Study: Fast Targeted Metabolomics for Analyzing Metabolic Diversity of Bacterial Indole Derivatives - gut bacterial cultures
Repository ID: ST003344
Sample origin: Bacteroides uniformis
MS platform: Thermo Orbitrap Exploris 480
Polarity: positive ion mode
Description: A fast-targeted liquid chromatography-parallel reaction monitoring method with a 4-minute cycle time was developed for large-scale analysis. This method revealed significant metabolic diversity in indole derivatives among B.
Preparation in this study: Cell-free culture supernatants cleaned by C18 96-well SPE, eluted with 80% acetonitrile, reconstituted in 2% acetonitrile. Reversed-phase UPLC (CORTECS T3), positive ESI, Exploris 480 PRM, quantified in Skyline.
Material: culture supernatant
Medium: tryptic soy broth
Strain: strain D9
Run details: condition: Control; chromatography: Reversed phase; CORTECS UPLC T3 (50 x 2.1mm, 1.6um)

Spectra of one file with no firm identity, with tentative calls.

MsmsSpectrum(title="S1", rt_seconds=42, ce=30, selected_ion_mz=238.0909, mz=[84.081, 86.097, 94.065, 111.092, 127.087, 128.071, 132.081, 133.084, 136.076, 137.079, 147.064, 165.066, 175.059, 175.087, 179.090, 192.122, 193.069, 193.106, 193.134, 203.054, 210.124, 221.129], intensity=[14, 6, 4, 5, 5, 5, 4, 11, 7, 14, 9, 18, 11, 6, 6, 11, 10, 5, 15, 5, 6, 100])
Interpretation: Composition C11H13N2O4+; not identified further. What was isolated is the M+1 isotope of that ion.

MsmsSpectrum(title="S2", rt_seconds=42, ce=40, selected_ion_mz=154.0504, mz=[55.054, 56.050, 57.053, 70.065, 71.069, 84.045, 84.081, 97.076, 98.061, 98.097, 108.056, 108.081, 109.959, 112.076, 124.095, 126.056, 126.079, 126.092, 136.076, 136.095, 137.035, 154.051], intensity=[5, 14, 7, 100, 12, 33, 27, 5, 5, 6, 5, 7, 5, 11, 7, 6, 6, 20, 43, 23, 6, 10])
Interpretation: Tentative composition C7H8NO3+.
Fragment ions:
m/z 154.051 C7H8NO3+ (precursor)
m/z 126.056 C6H8NO2+ (CO lost)
m/z 98.061 C5H8NO+ (C2O2 lost)
m/z 84.045 C4H6NO+ (C3H2O2 lost)
m/z 70.065 C4H8N+ (C3O3 lost)
m/z 56.050 C3H6N+ (C4H2O3 lost)
m/z 55.054 C4H7+ (C3HNO3 lost)

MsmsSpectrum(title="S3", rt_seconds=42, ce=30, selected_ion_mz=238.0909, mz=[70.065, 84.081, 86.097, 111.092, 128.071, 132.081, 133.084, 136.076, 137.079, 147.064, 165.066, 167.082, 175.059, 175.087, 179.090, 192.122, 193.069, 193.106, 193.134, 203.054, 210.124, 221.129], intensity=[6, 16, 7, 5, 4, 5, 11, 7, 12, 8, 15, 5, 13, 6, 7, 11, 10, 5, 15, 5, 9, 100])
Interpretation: Tentative composition C11H13N2O4+. What was isolated is the M+1 isotope of that ion.

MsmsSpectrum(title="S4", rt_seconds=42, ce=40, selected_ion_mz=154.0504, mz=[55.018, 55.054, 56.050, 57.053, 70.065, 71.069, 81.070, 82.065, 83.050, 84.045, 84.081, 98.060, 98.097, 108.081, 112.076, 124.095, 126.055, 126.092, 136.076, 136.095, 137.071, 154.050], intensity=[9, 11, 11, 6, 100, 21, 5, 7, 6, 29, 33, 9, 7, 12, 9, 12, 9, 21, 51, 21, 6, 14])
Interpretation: Tentative composition C7H8NO3+.

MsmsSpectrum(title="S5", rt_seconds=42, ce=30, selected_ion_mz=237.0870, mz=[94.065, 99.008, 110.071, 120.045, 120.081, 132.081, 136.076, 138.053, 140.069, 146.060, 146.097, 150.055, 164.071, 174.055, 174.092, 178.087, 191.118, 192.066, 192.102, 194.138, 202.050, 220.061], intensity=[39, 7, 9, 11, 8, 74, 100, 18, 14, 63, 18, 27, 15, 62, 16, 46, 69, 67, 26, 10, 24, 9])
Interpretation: [M+H]+ of C11H12N2O4, probably Formylkynurenine, NC(CC(=O)c1ccccc1NC=O)C(=O)O.
Structure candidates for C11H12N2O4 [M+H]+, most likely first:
Formylkynurenine, NC(CC(=O)c1ccccc1NC=O)C(=O)O: 0.75
4-(2-aminophenyl)-2-formamido-4-oxobutanoic acid, Nc1ccccc1C(=O)CC(NC=O)C(=O)O: 0.12
something else: 0.13
Fragment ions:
m/z 220.061 C11H10NO4+ (NH3 lost)
m/z 202.050 C11H8NO3+ (H2O + NH3 lost)
m/z 192.066 C10H10NO3+ (CH3NO lost)
m/z 178.087 C10H12NO2+ (CHNO2 lost)
m/z 174.055 C10H8NO2+ (CH5NO2 lost)
m/z 164.071 C9H10NO2+ (*CC(=O)c1ccccc1NC=O)
m/z 150.055 C8H8NO2+ (*C(=O)c1ccccc1NC=O)
m/z 146.097 C10H12N+ (CHNO4 lost)
m/z 146.060 C9H8NO+ (C2H5NO3 lost)
m/z 136.076 C8H10NO+ (C3H3NO3 lost)
m/z 132.081 C9H10N+ (C2H3NO4 lost)
m/z 120.081 C8H10N+ (C3H3NO4 lost)
m/z 120.045 C7H6NO+ (*c1ccccc1NC=O)
m/z 99.008 C4H3O3+ (C7H10N2O lost)
m/z 94.065 C6H8N+ (C5H5NO4 lost)

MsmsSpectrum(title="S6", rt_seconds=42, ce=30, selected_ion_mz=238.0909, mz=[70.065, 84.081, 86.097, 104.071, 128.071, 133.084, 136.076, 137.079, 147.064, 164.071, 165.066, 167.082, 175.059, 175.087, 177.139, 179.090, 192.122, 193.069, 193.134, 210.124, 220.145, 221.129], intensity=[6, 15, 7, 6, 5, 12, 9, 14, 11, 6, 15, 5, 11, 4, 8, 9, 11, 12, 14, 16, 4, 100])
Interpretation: Tentative composition C11H13N2O4+. What was isolated is the M+1 isotope of that ion.

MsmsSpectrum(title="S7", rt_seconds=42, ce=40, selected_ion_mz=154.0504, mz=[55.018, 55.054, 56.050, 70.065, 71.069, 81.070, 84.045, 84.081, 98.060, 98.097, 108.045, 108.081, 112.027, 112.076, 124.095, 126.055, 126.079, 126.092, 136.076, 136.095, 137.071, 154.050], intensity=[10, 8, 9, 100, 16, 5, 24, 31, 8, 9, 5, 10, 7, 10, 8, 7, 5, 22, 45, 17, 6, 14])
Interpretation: Tentative composition C7H8NO3+.

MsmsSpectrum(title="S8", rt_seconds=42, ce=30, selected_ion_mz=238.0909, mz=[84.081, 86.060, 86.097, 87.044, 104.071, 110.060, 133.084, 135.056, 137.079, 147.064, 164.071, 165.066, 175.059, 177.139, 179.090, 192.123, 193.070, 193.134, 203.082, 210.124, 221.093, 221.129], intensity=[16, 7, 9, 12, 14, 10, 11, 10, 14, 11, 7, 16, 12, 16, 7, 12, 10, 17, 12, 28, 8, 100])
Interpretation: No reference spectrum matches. Formula: undetermined. By mass alone: 110.060 C6H8NO+, 104.071 C4H10NO2+, 87.044 C4H7O2+, 86.097 C5H12N+, 86.060 C4H8NO+, 84.081 C5H10N+. Commonly read as 84.081 (lysine or pipecolate immonium), though other structures fit.

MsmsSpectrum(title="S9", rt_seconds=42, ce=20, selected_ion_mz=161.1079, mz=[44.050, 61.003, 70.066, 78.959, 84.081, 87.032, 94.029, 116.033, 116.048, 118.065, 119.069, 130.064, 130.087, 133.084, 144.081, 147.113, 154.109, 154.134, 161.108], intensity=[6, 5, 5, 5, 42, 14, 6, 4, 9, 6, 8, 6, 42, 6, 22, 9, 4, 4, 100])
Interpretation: Ion C10H13N2+, likely [M+H]+ of C10H12N2; structure open.

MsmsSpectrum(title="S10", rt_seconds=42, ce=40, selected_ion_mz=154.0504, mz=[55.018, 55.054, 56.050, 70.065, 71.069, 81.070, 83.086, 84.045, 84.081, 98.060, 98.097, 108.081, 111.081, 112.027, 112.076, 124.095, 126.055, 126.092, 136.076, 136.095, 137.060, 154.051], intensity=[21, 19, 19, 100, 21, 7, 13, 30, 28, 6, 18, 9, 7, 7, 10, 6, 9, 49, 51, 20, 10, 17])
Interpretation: Tentative composition C7H8NO3+. A better scan would help confirm this.

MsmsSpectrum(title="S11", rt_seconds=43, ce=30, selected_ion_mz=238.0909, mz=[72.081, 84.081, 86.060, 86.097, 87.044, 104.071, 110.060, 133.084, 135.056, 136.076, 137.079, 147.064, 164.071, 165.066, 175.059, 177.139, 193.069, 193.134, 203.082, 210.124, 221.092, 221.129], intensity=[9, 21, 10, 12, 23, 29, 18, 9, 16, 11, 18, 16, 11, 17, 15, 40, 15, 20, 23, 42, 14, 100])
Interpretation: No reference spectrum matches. Formula: undetermined. Neutral losses: CH3NO to 193.069. By mass alone: 136.076 C8H10NO+, 110.060 C6H8NO+, 104.071 C4H10NO2+, 87.044 C4H7O2+, 86.097 C5H12N+, 86.060 C4H8NO+, 84.081 C5H10N+, 72.081 C4H10N+. Commonly read as 84.081 (lysine or pipecolate immonium), though other structures fit.

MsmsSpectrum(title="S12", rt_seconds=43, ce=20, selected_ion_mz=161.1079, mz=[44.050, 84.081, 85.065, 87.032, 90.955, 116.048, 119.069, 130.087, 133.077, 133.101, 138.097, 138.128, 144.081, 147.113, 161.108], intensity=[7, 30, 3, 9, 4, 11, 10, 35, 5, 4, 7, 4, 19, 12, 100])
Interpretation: Ion C10H13N2+, likely [M+H]+ of C10H12N2; structure open.

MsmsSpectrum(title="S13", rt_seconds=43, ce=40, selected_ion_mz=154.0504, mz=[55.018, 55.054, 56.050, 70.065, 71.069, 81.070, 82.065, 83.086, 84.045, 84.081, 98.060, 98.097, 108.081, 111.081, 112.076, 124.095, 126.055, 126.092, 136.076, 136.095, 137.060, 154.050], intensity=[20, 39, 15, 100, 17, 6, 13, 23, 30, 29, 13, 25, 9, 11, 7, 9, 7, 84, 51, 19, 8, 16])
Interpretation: Tentative composition C7H8NO3+. A better scan would help confirm this.

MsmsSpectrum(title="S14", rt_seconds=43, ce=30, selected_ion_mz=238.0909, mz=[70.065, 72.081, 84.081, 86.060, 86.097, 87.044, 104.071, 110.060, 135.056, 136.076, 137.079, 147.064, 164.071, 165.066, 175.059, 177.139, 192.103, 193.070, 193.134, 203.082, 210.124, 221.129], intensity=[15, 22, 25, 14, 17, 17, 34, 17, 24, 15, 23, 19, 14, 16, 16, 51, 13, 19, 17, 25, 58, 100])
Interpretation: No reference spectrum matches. Formula: undetermined. Neutral losses: CH3NO to 193.070. By mass alone: 136.076 C8H10NO+, 110.060 C6H8NO+, 104.071 C4H10NO2+, 87.044 C4H7O2+, 86.097 C5H12N+, 86.060 C4H8NO+, 84.081 C5H10N+, 72.081 C4H10N+, 70.065 C4H8N+. Commonly read as 86.097 (leucine or isoleucine immonium), 84.081 (lysine or pipecolate immonium), 70.065 (proline immonium), though other structures fit.

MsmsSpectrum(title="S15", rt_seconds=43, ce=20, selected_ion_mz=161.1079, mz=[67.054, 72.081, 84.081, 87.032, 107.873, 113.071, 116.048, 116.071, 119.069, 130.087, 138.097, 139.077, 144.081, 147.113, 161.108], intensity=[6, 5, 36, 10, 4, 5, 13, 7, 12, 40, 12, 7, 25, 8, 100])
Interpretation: Ion C10H13N2+, likely [M+H]+ of C10H12N2; structure open.
